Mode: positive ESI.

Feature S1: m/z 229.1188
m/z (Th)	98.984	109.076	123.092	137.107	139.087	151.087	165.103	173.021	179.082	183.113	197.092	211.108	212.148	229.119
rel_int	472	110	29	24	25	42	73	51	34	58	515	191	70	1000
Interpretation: Likely formula C10H16N2O4 ([M+H]+, ion C10H17N2O4+). RT 1.3 min.
Peak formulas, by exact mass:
  109.076 C6H9N2+
  123.092 C7H11N2+
  137.107 C8H13N2+ (loss of C2H4O4)
  139.087 C7H11N2O+ (loss of C3H6O3)
  151.087 C8H11N2O+ (loss of C2H6O3)
  165.103 C9H13N2O+ (loss of CH2O2 + H2O)
  179.082 C9H11N2O2+ (loss of CH6O2)
  183.113 C9H15N2O2+ (loss of CH2O2)
  197.092 C9H13N2O3+ (loss of CH4O)
  211.108 C10H15N2O3+ (loss of H2O)
  229.119 C10H17N2O4+ precursor

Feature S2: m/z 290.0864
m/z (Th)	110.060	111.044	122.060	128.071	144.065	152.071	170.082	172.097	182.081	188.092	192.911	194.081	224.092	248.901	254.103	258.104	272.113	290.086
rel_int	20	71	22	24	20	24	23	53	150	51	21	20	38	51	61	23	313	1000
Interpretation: Best ion formula, uncertain: C11H16NO8+. A better scan would help confirm this. RT 1.4 min.

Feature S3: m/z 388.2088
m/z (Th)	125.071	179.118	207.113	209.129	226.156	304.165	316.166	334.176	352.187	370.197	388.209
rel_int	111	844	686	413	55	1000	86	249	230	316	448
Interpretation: Likely formula C17H29N3O7 ([M+H]+, ion C17H30N3O7+). Likely class: Carboxylic acids and derivatives. A better scan would help confirm this. RT 1.4 min.
Candidates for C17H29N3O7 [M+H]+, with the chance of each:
  O=C(CNCCCCC1NC(=O)C2CCCN2C1=O)C(O)C(O)C(O)CO (in silico) (0.15)
  something else (0.85)
Peak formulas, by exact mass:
  125.071 C6H9N2O+
  179.118 C10H15N2O+
  207.113 C11H15N2O2+
  209.129 C11H17N2O2+
  226.156 C11H20N3O2+
  304.165 C16H22N3O3+ (loss of CH8O4)
  316.166 C17H22N3O3+ (loss of H8O4)
  334.176 C17H24N3O4+ (loss of 3 H2O)
  352.187 C17H26N3O5+ (loss of 2 H2O)
  370.197 C17H28N3O6+ (loss of H2O)
  388.209 C17H30N3O7+ precursor

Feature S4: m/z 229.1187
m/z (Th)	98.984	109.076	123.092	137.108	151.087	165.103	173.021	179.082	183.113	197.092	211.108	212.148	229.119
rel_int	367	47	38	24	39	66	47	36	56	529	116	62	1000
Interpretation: Likely formula C10H16N2O4 ([M+H]+, ion C10H17N2O4+). RT 1.4 min.
Peak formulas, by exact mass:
  109.076 C6H9N2+
  123.092 C7H11N2+
  137.108 C8H13N2+ (loss of C2H4O4)
  151.087 C8H11N2O+ (loss of C2H6O3)
  165.103 C9H13N2O+ (loss of CH2O2 + H2O)
  179.082 C9H11N2O2+ (loss of CH6O2)
  183.113 C9H15N2O2+ (loss of CH2O2)
  197.092 C9H13N2O3+ (loss of CH4O)
  211.108 C10H15N2O3+ (loss of H2O)
  229.119 C10H17N2O4+ precursor

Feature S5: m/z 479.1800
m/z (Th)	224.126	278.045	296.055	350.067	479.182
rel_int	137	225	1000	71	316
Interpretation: Formula candidates: C26H27N2O7+ 0.12. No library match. RT 1.4 min.

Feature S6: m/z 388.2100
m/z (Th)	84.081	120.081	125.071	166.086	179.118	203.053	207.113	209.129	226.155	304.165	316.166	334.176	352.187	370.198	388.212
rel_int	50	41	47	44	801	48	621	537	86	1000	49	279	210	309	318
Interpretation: Best ion formula, uncertain: C17H30N3O7+. A better scan would help confirm this. RT 1.5 min.
Candidates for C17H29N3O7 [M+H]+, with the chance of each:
  O=C(CNCCCCC1NC(=O)C2CCCN2C1=O)C(O)C(O)C(O)CO (in silico) (0.11)
  something else (0.89)
Peak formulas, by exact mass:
  84.081 C5H10N+
  120.081 C8H10N+
  125.071 C6H9N2O+
  166.086 C9H12NO2+
  179.118 C10H15N2O+
  207.113 C11H15N2O2+
  209.129 C11H17N2O2+
  226.155 C11H20N3O2+
  304.165 C16H22N3O3+ (loss of CH8O4)
  316.166 C17H22N3O3+ (loss of H8O4)
  334.176 C17H24N3O4+ (loss of 3 H2O)
  352.187 C17H26N3O5+ (loss of 2 H2O)
  370.198 C17H28N3O6+ (loss of H2O)
  388.212 C17H30N3O7+ precursor

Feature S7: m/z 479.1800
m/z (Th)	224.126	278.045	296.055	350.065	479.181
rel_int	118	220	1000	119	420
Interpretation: Formula candidates: C26H27N2O7+ 0.09. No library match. RT 1.5 min.

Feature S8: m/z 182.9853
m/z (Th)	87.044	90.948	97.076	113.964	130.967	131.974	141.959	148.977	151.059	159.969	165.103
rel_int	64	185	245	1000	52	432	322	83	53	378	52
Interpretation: Reads as inorganic or metal-containing ion. RT 1.5 min.

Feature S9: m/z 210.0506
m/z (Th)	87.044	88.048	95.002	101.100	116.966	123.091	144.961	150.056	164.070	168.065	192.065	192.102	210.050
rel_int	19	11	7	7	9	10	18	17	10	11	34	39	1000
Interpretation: By mass alone: 87.044 C4H7O2+. Formula: undetermined. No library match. RT 1.5 min.

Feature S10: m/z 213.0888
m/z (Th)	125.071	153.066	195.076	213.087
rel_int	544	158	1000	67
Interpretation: Best ion formula, uncertain: C9H13N2O4+. RT 1.6 min.
Peak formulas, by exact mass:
  125.071 C6H9N2O+ (loss of C3H4O3)
  153.066 C7H9N2O2+ (loss of C2H4O2)
  195.076 C9H11N2O3+ (loss of H2O)
  213.087 C9H13N2O4+ precursor

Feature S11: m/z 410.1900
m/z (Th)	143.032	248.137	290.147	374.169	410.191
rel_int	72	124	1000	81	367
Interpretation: Likely formula C17H29N3O7 ([M+Na]+, ion C17H29N3NaO7+). Likely class: Carboxylic acids and derivatives. This ion alone may not settle the call. RT 1.6 min.
Peak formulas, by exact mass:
  143.032 C4H8NaO4+
  248.137 C11H19N3NaO2+
  290.147 C13H21N3NaO3+
  410.191 C17H29N3NaO7+ precursor

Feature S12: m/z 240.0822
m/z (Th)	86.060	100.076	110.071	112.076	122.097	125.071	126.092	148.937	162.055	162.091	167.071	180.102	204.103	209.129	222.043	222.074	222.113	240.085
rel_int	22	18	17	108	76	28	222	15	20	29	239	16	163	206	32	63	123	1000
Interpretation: By mass alone: 122.097 C8H12N+, 86.060 C4H8NO+. Formula: undetermined. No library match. RT 1.6 min.

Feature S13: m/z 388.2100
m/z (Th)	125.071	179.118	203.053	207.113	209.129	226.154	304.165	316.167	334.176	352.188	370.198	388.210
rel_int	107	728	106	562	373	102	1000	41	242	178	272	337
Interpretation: Best ion formula, uncertain: C17H30N3O7+. A better scan would help confirm this. RT 1.6 min.
Candidates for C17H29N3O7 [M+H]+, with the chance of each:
  O=C(CNCCCCC1NC(=O)C2CCCN2C1=O)C(O)C(O)C(O)CO (in silico) (0.13)
  something else (0.87)
Peak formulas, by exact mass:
  125.071 C6H9N2O+
  179.118 C10H15N2O+
  203.053 C6H9N3O5+•
  207.113 C11H15N2O2+
  209.129 C11H17N2O2+
  226.154 C11H20N3O2+
  304.165 C16H22N3O3+ (loss of CH8O4)
  316.167 C17H22N3O3+ (loss of H8O4)
  334.176 C17H24N3O4+ (loss of 3 H2O)
  352.188 C17H26N3O5+ (loss of 2 H2O)
  370.198 C17H28N3O6+ (loss of H2O)
  388.210 C17H30N3O7+ precursor

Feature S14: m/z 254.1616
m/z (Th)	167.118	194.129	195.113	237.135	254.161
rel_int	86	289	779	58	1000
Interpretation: [M+H]+ of C11H19N5O2; a weak lead is Verpacamide A, NC(N)=NCCCC1NC(=O)C2CCCN2C1=O or something close to it. Likely class: Carboxylic acids and derivatives. RT 1.6 min.
Candidates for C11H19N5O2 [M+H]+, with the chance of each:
  Verpacamide A, NC(N)=NCCCC1NC(=O)C2CCCN2C1=O (0.60)
  something else (0.40)
Peak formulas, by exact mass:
  167.118 C9H15N2O+ (loss of C2H5N3O)
  194.129 C10H16N3O+ (loss of CH4N2O)
  195.113 C10H15N2O2+ (loss of CH5N3)
  237.135 C11H17N4O2+ (loss of NH3)
  254.161 C11H20N5O2+ precursor

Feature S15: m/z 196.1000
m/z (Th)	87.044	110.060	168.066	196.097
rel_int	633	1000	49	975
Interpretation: Formula candidates: C7H18NO3S+ 0.86. If right, neutral C7H17NO3S, [M+H]+. Assuming C7H18NO3S+: peaks explained: 110.060 C6H8NO+, 87.044 C4H7O2+. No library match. RT 1.7 min.

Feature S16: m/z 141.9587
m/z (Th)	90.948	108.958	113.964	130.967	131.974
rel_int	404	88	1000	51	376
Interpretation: Reads as inorganic or metal-containing ion. RT 1.7 min.

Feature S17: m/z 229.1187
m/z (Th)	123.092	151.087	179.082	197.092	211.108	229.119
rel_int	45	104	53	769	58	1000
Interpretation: Likely formula C10H16N2O4 ([M+H]+, ion C10H17N2O4+). A better scan would help confirm this. RT 1.7 min.
Peak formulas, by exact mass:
  123.092 C7H11N2+
  151.087 C8H11N2O+ (loss of C2H6O3)
  179.082 C9H11N2O2+ (loss of CH6O2)
  197.092 C9H13N2O3+ (loss of CH4O)
  211.108 C10H15N2O3+ (loss of H2O)
  229.119 C10H17N2O4+ precursor

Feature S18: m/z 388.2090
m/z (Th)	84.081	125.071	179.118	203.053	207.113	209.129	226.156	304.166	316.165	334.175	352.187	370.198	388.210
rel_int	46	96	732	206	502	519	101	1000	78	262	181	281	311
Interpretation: Likely formula C17H29N3O7 ([M+H]+, ion C17H30N3O7+). Likely class: Carboxylic acids and derivatives. A better scan would help confirm this. RT 1.7 min.
Candidates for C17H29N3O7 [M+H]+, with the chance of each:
  O=C(CNCCCCC1NC(=O)C2CCCN2C1=O)C(O)C(O)C(O)CO (in silico) (0.15)
  something else (0.85)
Peak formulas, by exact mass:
  84.081 C5H10N+
  125.071 C6H9N2O+
  179.118 C10H15N2O+
  203.053 C6H9N3O5+•
  207.113 C11H15N2O2+
  209.129 C11H17N2O2+
  226.156 C11H20N3O2+
  304.166 C16H22N3O3+ (loss of CH8O4)
  316.165 C17H22N3O3+ (loss of H8O4)
  334.175 C17H24N3O4+ (loss of 3 H2O)
  352.187 C17H26N3O5+ (loss of 2 H2O)
  370.198 C17H28N3O6+ (loss of H2O)
  388.210 C17H30N3O7+ precursor

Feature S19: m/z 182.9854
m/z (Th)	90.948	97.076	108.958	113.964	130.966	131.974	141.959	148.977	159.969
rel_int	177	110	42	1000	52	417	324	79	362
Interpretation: Reads as inorganic or metal-containing ion. RT 1.7 min.

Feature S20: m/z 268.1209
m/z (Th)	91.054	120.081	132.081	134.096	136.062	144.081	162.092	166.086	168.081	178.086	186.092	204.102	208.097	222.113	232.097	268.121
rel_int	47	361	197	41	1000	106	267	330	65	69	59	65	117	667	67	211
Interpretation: Likely formula C13H17NO5 ([M+H]+, ion C13H18NO5+). RT 1.7 min.
Peak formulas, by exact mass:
  91.054 C7H7+
  120.081 C8H10N+
  132.081 C9H10N+
  134.096 C9H12N+
  144.081 C10H10N+
  162.092 C10H12NO+
  166.086 C9H12NO2+
  168.081 C12H10N+
  178.086 C10H12NO2+ (loss of C3H6O3)
  186.092 C12H12NO+ (loss of CH6O4)
  204.102 C12H14NO2+ (loss of CH2O2 + H2O)
  208.097 C11H14NO3+ (loss of C2H4O2)
  222.113 C12H16NO3+ (loss of CH2O2)
  232.097 C13H14NO3+ (loss of 2 H2O)
  268.121 C13H18NO5+ precursor

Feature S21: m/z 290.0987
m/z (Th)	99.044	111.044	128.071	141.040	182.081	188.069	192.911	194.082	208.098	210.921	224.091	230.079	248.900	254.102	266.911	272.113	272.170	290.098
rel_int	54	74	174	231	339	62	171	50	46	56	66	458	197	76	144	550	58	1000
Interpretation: Best ion formula, uncertain: C13H17NNaO5+. This ion alone may not settle the call. RT 1.8 min.
Peak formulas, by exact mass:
  99.044 C5H7O2+
  111.044 C6H7O2+
  128.071 C6H10NO2+
  182.081 C9H12NO3+
  188.069 C9H11NNaO2+
  194.082 C10H12NO3+ (loss of C3H5NaO2)
  208.098 C11H14NO3+ (loss of C2H3NaO2)
  224.091 C11H14NO4+ (loss of C2H3NaO)
  230.079 C11H13NNaO3+ (loss of C2H4O2)
  290.098 C13H17NNaO5+ precursor

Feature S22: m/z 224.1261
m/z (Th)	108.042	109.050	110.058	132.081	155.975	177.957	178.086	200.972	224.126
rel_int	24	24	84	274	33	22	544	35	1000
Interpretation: Best ion formula, uncertain: C10H19NNaO3+. RT 1.8 min.

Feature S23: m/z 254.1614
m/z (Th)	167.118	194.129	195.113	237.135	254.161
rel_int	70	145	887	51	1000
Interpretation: [M+H]+ of C11H19N5O2; a weak lead is Verpacamide A, NC(N)=NCCCC1NC(=O)C2CCCN2C1=O or something close to it. Likely class: Carboxylic acids and derivatives. RT 1.8 min.
Candidates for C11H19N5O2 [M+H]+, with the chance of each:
  Verpacamide A, NC(N)=NCCCC1NC(=O)C2CCCN2C1=O (0.60)
  something else (0.40)
Peak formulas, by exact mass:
  167.118 C9H15N2O+ (loss of C2H5N3O)
  194.129 C10H16N3O+ (loss of CH4N2O)
  195.113 C10H15N2O2+ (loss of CH5N3)
  237.135 C11H17N4O2+ (loss of NH3)
  254.161 C11H20N5O2+ precursor

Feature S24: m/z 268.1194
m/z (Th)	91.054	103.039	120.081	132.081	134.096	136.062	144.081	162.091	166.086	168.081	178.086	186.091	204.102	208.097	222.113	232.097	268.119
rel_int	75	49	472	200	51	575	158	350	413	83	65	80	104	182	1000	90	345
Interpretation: Likely formula C13H17NO5 ([M+H]+, ion C13H18NO5+). RT 1.8 min.
Peak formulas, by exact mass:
  91.054 C7H7+
  103.039 C4H7O3+
  120.081 C8H10N+
  132.081 C9H10N+
  134.096 C9H12N+
  144.081 C10H10N+
  162.091 C10H12NO+
  166.086 C9H12NO2+
  168.081 C12H10N+
  178.086 C10H12NO2+ (loss of C3H6O3)
  186.091 C12H12NO+ (loss of CH6O4)
  204.102 C12H14NO2+ (loss of CH2O2 + H2O)
  208.097 C11H14NO3+ (loss of C2H4O2)
  222.113 C12H16NO3+ (loss of CH2O2)
  232.097 C13H14NO3+ (loss of 2 H2O)
  268.119 C13H18NO5+ precursor

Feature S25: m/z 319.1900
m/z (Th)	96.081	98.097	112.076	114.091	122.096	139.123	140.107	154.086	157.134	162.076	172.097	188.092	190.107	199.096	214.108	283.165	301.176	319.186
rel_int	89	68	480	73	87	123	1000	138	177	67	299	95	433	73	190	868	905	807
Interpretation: By mass alone: 139.123 C8H15N2+, 122.096 C8H12N+, 98.097 C6H12N+, 96.081 C6H10N+. Formula: undetermined. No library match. RT 1.8 min.

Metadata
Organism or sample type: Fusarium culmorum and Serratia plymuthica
Mass spectrometer: Q-Exactive
Preparation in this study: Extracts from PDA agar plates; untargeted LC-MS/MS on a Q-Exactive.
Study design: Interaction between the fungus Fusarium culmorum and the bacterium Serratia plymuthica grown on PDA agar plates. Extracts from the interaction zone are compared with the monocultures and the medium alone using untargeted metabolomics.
Sample metadata: medium: PDA agar; treatment: co-culture interaction zone
Project: Fusarium - Serratia Interaction
Tags: Fusarium, Serratia, Microbial Interaction, Non-targted Metabolomics
